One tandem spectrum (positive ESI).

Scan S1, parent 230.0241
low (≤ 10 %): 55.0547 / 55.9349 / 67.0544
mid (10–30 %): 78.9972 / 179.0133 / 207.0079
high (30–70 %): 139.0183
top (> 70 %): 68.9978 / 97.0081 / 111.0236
Fragments with one fitting formula: 67.0544 C5H7+, 55.0547 C4H7+. Observed at 2.1 min.

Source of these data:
Acquired on: Thermo-Fisher Q-Orbitrap MS/MS
Preparation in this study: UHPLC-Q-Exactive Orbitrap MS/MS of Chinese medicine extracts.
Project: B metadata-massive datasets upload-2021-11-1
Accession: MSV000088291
